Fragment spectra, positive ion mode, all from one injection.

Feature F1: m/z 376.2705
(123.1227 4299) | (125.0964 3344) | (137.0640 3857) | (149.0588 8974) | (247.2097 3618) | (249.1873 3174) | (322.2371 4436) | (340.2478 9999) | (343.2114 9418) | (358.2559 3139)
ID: Best ion formula, uncertain: C19H38NO6+. tR 3.6 min.

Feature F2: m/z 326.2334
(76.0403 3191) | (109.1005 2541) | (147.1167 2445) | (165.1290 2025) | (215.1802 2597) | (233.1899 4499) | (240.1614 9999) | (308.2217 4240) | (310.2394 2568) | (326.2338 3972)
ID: Ion C18H32NO4+, likely [M+H]+ of C18H31NO4; structure open. tR 3.8 min.

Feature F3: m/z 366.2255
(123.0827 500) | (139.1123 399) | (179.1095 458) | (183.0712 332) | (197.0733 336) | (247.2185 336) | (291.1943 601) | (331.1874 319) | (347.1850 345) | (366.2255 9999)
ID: Ion formula C18H33NNaO5+; adduct and structure open. Another ion of the same compound would help confirm this. tR 4.1 min.

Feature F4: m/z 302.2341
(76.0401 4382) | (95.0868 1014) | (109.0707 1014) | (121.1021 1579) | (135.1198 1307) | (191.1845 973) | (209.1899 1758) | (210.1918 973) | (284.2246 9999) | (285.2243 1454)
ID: Best ion formula, uncertain: C16H32NO4+. tR 4.4 min.

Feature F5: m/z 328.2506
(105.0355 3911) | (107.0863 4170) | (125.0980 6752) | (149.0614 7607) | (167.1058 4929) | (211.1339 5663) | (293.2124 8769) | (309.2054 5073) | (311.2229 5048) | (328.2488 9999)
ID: Precursor loses NH3 to 311.2229, H2O + NH3 to 293.2124. tR 4.4 min.

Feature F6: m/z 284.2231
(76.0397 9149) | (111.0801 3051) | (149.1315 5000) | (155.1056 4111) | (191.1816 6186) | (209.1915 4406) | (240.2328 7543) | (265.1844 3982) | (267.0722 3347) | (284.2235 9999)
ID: Precursor loses CO2 to 240.2328. Low-mass fragments fit 76.0397 C2H6NO2+. tR 4.5 min.

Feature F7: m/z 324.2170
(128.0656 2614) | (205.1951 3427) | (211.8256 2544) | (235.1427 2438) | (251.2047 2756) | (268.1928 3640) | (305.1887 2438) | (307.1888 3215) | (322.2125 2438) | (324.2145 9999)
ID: Best ion formula, uncertain: C18H30NO4+. Much of the strong signal is not assigned to this ion. tR 4.5 min.

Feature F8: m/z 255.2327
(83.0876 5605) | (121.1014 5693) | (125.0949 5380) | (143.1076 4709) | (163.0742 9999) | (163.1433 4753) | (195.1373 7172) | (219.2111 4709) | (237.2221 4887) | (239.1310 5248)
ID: Best ion formula, uncertain: C16H31O2+. Much of the strong signal is not assigned to this ion. tR 4.5 min.

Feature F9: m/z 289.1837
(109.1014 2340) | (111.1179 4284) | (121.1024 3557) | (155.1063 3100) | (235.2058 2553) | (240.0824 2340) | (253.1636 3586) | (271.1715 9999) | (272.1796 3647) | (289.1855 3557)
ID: Precursor loses H2O to 271.1715. Low-mass fragments fit 155.1063 C9H15O2+, 109.1014 C8H13+. tR 4.5 min.

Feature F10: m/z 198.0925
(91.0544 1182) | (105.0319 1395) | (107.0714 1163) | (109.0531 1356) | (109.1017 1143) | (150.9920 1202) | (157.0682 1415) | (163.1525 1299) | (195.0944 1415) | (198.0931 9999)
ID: Low-mass fragments fit 91.0544 C7H7+. Often a marker: 91.0544 (benzyl or tropylium); isomers are possible. tR 4.6 min.

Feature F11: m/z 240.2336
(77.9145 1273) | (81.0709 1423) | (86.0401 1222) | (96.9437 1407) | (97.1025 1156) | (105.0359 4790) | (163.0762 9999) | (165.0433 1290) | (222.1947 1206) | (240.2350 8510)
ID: Unassigned. tR 4.7 min.

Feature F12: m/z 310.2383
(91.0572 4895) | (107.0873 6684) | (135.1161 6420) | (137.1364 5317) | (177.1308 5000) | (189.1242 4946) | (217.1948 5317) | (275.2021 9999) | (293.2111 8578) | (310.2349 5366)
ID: Best ion formula, uncertain: C18H32NO3+. Much of the strong signal is not assigned to this ion. tR 4.8 min.

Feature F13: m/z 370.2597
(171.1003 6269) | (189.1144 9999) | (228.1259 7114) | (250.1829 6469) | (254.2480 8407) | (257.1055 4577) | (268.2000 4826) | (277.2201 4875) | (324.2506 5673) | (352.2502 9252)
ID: Ion formula C20H36NO5+; adduct and structure open. Much of the strong signal is not assigned to this ion. tR 5.2 min.

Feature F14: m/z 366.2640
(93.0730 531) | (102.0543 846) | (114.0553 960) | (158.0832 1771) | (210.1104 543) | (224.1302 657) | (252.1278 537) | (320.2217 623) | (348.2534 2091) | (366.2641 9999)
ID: Best ion formula, uncertain: C21H36NO4+. tR 5.6 min.

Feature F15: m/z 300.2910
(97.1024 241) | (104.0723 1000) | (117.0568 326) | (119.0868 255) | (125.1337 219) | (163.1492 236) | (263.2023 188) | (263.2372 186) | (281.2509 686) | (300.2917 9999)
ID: Unknown. tR 5.6 min.

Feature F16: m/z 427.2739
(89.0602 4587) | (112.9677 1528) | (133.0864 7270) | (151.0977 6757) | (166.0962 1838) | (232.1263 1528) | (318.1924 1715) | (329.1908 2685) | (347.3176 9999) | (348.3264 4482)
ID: Low-mass fragments fit 166.0962 C8H12N3O+, 89.0602 C4H9O2+. Often a marker: 89.0602 (polyethylene glycol unit); isomers are possible. tR 6.9 min.

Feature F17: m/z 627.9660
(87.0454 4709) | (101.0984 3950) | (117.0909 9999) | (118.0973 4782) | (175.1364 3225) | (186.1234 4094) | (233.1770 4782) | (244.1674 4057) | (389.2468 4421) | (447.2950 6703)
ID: Low-mass fragments fit 118.0973 C4H12N3O+, 117.0909 C6H13O2+. tR 7.8 min.

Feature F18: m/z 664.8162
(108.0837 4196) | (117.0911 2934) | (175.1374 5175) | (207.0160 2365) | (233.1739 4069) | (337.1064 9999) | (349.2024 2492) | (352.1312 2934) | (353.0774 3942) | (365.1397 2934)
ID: Low-mass fragments fit 117.0911 C6H13O2+. tR 7.8 min.

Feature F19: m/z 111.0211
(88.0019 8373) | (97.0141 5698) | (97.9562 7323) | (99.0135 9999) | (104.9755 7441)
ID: Best ion formula, uncertain: C3H8ClO2+. Much of the strong signal is not assigned to this ion. tR 7.9 min.

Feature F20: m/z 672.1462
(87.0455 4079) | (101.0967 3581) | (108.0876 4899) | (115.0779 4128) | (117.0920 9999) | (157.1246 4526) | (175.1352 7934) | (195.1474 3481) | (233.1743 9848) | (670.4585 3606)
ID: Unknown. tR 7.9 min.

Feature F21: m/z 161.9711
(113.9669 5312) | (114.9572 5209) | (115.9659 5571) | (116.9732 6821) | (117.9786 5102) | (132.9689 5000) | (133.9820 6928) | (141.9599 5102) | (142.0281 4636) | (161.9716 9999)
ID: Likely inorganic or metal-containing ion. tR 10.0 min.

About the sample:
Organism: Homo sapiens
MS platform: maXis
Study design: Surface skin metabolomics of surfers sampled at different body sites, plus a surfboard sample. Volunteers were each swabbed at nine body sites. The design allows comparison of body sites.
Preparation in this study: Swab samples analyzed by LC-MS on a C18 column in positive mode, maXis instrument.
Material: skin swab, ear
Method: C18 column, positive mode, maXis
Study: Surferbiome London
